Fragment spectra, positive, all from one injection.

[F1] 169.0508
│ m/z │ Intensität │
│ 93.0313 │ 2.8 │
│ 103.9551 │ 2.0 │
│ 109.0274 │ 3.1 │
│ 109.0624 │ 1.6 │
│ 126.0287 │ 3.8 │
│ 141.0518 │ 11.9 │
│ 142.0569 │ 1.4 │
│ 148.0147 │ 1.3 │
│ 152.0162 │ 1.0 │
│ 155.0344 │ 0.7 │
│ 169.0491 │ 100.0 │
Composition C8H9O4+; not identified further. A better scan would help confirm this. tR 2.3 min.

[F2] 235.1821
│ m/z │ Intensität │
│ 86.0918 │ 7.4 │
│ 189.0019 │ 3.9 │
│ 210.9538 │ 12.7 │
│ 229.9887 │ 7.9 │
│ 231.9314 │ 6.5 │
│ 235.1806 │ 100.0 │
Tentative composition C14H23N2O+. A better scan would help confirm this. tR 1.2 min.

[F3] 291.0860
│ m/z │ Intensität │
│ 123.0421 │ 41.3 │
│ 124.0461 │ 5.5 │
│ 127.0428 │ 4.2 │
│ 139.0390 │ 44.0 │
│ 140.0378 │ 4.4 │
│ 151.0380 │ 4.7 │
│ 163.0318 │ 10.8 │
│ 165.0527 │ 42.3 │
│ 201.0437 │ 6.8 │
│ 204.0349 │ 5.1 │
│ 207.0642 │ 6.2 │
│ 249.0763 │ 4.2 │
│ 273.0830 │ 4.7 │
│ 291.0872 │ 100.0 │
Composition C15H15O6+; not identified further. A better scan would help confirm this. tR 2.3 min.

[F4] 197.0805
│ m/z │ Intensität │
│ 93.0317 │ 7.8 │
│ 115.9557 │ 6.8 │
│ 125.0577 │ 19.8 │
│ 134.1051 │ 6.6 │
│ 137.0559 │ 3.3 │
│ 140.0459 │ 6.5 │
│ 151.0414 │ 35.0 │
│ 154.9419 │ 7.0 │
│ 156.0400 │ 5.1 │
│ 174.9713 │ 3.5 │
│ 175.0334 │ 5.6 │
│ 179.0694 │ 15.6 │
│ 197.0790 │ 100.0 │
Precursor loses H2O to 179.0694. Likely formula C10H12O4 ([M+H]+, ion C10H13O4+). tR 2.5 min.

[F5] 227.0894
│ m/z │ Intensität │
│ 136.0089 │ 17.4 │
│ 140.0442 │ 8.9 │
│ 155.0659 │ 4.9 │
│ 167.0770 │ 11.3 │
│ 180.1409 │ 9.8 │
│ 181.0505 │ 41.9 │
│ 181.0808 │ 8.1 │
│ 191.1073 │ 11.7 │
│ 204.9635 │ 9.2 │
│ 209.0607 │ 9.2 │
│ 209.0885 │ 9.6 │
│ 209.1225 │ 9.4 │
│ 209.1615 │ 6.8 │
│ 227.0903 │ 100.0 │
Composition C11H15O5+; not identified further. A better scan would help confirm this. tR 2.6 min.

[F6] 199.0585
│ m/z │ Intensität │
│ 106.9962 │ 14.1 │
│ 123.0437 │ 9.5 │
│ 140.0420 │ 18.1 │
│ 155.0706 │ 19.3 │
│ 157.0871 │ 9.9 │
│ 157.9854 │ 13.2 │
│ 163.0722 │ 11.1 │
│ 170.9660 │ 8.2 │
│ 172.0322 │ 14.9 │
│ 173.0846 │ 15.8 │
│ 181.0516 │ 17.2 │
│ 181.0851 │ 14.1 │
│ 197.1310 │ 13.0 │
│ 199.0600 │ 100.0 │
Composition C9H11O5+; not identified further. A better scan would help confirm this. tR 2.5 min.

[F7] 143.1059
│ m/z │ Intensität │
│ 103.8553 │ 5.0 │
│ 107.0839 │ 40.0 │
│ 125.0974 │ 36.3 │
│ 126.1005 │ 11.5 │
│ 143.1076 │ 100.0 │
Precursor loses 2 H2O to 107.0839. Tentative composition C8H15O2+. A better scan would help confirm this. tR 1.8 min.

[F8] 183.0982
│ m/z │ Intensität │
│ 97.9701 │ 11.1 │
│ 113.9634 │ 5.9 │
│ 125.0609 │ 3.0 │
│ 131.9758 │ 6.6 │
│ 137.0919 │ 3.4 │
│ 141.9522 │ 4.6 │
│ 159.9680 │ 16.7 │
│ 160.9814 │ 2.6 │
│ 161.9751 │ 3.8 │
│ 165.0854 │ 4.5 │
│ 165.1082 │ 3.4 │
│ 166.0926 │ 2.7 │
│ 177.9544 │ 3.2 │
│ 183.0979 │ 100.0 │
Tentative composition C6H11N6O+. A better scan would help confirm this. tR 1.7 min.

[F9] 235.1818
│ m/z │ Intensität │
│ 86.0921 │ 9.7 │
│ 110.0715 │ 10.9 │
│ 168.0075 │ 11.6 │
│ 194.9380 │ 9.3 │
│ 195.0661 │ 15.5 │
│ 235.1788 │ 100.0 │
Tentative composition C14H23N2O+. A better scan would help confirm this. tR 2.4 min.

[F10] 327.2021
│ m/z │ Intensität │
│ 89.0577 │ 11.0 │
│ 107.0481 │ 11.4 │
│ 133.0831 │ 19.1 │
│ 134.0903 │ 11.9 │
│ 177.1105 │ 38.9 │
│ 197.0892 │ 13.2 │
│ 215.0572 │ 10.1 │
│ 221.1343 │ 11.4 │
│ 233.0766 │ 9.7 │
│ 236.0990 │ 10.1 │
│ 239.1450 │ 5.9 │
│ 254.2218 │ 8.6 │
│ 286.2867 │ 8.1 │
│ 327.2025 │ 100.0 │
Composition C14H31O8+; not identified further. tR 2.5 min.

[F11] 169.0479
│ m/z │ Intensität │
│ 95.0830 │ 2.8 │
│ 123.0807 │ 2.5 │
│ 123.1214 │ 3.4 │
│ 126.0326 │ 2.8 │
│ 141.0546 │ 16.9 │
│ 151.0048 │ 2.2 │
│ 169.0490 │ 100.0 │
[M+H]+ of C8H8O4; best candidate, uncertain: 2,6-Dimethoxyquinone, COC1=CC(=O)C=C(OC)C1=O. A better scan would help confirm this. tR 2.2 min.
Ranked candidates for C8H8O4 [M+H]+: 2,6-Dimethoxyquinone, COC1=CC(=O)C=C(OC)C1=O 64% | 2,5-Dimethoxy-1,4-benzoquinone, COC1=CC(=O)C(OC)=CC1=O 7% | 3,5-dimethoxycyclohexa-3,5-diene-1,2-dione, COC1=CC(=O)C(=O)C(OC)=C1 3% | 4,5-dimethoxycyclohexa-3,5-diene-1,2-dione, COC1=CC(=O)C(=O)C=C1OC 3% | none of these 23%

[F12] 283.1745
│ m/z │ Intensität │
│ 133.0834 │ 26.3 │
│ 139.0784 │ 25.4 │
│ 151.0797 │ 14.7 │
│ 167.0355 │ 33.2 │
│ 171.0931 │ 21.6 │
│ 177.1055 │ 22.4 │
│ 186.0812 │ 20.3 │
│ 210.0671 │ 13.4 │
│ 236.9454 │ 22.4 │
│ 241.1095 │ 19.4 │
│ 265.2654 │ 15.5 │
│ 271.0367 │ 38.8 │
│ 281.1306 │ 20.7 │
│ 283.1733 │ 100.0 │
Composition C12H27O7+; not identified further. A better scan would help confirm this. Much of the strong signal is not assigned to this ion. tR 2.3 min.

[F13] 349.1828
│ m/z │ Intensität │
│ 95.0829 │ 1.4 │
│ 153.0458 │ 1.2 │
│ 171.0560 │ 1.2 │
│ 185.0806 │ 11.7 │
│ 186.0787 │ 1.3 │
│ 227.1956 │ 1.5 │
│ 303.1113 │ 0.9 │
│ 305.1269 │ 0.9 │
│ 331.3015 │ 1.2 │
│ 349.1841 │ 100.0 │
[M+Na]+ of C14H30O8; best candidate, uncertain: heptaethylene glycol, OCCOCCOCCOCCOCCOCCOCCO. Likely class: Organooxygen compounds. This ion alone may not settle the call. tR 2.5 min.

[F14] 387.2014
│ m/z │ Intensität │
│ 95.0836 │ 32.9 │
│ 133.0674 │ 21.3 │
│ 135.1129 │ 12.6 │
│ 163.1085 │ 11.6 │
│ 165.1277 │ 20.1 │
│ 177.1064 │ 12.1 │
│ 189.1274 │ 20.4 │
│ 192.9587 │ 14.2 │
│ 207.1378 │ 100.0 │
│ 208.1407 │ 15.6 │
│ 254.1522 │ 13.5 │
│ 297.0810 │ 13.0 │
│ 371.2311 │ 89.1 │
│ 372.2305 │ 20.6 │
Precursor loses C6H12O6 to 207.1378. Likely formula C19H30O8 ([M+H]+, ion C19H31O8+). Much of the strong signal is not assigned to this ion. tR 2.6 min.

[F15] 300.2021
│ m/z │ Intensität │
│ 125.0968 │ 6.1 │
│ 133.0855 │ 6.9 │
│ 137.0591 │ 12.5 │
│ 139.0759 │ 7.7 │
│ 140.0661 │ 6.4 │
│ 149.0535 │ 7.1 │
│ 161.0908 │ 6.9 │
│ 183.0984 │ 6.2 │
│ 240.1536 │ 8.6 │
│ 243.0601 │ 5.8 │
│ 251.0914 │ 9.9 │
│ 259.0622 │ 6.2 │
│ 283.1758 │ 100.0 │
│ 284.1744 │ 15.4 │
Precursor loses NH3 to 283.1758. [M+NH4]+ of C12H26O7, probably Hexaethylene glycol, OCCOCCOCCOCCOCCOCCO. Likely class: Organooxygen compounds. A better scan would help confirm this. tR 2.3 min.
Ranked candidates for C12H26O7 [M+NH4]+: Hexaethylene glycol, OCCOCCOCCOCCOCCOCCO 88% | none of these 12%

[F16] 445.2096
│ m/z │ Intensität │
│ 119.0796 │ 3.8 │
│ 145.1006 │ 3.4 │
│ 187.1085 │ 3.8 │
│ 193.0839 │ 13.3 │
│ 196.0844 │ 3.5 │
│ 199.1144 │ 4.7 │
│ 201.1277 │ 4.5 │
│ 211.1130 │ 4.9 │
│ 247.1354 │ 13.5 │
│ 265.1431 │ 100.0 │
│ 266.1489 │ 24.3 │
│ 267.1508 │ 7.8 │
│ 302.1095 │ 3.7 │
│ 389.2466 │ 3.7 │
Likely formula C21H32O10 ([M+H]+, ion C21H33O10+). A better scan would help confirm this. tR 2.7 min.
Ranked candidates for C21H32O10 [M+H]+: dihydrophaseic acid 4-O-glucoside, CC(C=CC1(O)C2(C)COC1(C)CC(OC1OC(CO)C(O)C(O)C1O)C2)=CC(=O)O 25% | none of these 75%

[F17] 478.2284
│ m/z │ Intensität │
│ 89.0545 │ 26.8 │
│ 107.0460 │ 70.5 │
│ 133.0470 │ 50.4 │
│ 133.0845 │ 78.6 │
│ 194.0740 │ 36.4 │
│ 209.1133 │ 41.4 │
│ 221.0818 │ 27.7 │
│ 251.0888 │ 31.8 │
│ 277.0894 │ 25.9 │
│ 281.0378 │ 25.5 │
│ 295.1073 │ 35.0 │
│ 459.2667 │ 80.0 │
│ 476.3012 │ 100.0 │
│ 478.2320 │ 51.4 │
Tentative composition C21H36NO11+. A better scan would help confirm this. Much of the strong signal is not assigned to this ion. tR 2.7 min.

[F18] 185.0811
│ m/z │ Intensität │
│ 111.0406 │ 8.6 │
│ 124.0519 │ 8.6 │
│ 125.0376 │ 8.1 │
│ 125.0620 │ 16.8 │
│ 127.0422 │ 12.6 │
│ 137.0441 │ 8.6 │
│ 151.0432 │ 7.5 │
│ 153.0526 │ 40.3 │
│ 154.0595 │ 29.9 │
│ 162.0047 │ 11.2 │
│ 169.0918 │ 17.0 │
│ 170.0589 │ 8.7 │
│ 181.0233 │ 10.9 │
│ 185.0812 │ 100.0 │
Likely formula C9H12O4 ([M+H]+, ion C9H13O4+). Much of the strong signal is not assigned to this ion. tR 2.4 min.

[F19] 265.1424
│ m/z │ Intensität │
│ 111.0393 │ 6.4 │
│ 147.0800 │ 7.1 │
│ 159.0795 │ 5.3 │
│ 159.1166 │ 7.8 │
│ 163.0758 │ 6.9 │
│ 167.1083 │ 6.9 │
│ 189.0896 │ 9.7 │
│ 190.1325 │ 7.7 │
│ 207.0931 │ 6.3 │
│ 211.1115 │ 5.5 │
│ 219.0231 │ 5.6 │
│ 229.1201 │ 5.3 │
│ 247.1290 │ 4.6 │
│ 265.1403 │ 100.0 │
Precursor loses 2 H2O to 229.1201, 3 H2O to 211.1115. Small ions: 159.1166 C12H15+. No formula scored well. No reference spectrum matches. tR 2.7 min.

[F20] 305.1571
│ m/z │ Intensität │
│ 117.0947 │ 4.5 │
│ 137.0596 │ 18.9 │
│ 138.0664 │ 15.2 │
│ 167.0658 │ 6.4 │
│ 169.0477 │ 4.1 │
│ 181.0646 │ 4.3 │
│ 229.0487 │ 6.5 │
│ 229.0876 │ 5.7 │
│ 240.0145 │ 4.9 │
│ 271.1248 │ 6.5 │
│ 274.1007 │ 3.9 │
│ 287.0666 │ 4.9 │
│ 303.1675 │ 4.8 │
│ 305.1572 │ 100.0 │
Composition C12H26NaO7+; not identified further. This ion alone may not settle the call. tR 2.3 min.

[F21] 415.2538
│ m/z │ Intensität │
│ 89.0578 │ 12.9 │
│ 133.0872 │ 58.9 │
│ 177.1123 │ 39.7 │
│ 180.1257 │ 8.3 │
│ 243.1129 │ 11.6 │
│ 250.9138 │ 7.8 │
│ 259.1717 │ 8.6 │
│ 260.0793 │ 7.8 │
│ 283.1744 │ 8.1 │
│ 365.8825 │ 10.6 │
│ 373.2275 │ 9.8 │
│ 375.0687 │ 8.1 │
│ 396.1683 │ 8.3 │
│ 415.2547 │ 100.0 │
Fragment formulas: 283.1744 C12H27O7+, 177.1123 C8H17O4+. Composition C18H39O10+; not identified further. tR 2.8 min.

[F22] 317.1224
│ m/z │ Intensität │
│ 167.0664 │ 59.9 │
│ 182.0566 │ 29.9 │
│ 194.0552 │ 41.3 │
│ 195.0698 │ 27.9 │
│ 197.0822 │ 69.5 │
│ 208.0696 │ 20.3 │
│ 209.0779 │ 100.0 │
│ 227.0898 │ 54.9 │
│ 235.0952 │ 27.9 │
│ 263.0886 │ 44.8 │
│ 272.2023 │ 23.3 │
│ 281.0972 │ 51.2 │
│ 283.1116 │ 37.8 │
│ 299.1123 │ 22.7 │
Precursor loses H2O to 299.1123. Tentative composition C14H21O8+. Much of the strong signal is not assigned to this ion. tR 2.5 min.

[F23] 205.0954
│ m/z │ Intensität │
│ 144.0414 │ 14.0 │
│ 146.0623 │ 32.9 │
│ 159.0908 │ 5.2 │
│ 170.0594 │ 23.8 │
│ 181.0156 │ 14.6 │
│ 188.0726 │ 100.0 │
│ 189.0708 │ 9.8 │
Precursor loses H2O + NH3 to 170.0594. Tentative composition C11H13N2O2+. A better scan would help confirm this. tR 1.8 min.

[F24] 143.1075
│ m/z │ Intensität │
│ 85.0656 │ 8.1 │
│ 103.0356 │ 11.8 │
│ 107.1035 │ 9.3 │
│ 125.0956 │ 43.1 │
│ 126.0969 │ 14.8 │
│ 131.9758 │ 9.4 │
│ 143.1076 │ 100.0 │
Assigned ions: 125.0956 C8H13O+, 85.0656 C5H9O+. Likely formula C8H14O2 ([M+H]+, ion C8H15O2+). tR 1.8 min.

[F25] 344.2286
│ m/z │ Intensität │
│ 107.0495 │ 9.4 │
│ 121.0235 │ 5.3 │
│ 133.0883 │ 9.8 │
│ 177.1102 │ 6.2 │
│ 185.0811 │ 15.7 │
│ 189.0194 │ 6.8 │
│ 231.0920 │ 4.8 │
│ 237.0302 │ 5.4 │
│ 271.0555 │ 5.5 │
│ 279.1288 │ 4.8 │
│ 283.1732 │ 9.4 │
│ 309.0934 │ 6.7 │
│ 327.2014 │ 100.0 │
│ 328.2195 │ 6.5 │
Precursor loses NH3 to 327.2014. [M+NH4]+ of C14H30O8, probably heptaethylene glycol, OCCOCCOCCOCCOCCOCCOCCO. Likely class: Organooxygen compounds. A better scan would help confirm this. tR 2.5 min.
Ranked candidates for C14H30O8 [M+NH4]+: heptaethylene glycol, OCCOCCOCCOCCOCCOCCOCCO 90% | none of these 10%

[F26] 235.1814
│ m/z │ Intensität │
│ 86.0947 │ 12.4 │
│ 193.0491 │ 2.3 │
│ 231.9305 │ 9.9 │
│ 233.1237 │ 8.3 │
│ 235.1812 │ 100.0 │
Tentative composition C14H23N2O+. A better scan would help confirm this. tR 1.6 min.

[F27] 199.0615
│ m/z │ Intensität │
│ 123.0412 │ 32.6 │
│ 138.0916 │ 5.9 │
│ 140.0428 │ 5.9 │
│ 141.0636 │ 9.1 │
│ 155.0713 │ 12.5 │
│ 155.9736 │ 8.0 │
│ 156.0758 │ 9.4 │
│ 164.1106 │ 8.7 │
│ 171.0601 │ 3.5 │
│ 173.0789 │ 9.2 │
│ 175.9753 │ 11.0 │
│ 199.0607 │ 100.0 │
Precursor loses CO2 to 155.0713. Composition C9H11O5+; not identified further. A better scan would help confirm this. tR 2.5 min.

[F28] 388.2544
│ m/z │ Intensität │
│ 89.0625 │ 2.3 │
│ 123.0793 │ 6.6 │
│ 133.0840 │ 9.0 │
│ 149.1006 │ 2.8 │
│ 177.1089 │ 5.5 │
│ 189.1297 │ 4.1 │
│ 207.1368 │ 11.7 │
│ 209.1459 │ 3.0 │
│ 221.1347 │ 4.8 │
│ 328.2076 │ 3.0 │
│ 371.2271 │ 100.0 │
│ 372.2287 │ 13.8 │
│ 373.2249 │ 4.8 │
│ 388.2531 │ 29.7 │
Precursor loses NH3 to 371.2271. [M+NH4]+ of C16H34O9, probably Octaethylene glycol, OCCOCCOCCOCCOCCOCCOCCOCCO. Likely class: Organooxygen compounds. A better scan would help confirm this. tR 2.6 min.
Ranked candidates for C16H34O9 [M+NH4]+: Octaethylene glycol, OCCOCCOCCOCCOCCOCCOCCOCCO 85% | none of these 15%

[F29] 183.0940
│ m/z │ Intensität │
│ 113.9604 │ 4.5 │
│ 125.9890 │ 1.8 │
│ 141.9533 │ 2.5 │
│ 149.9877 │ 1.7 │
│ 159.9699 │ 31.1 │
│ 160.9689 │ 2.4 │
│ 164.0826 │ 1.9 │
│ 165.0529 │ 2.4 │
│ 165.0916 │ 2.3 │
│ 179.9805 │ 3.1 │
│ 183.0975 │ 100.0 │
Likely inorganic or metal-containing ion. A better scan would help confirm this. tR 1.7 min.

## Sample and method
Organism: Homo sapiens
Acquired on: maXis
Preparation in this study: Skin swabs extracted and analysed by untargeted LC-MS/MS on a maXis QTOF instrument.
Clinical group: healthy
Material: skin swab
Title: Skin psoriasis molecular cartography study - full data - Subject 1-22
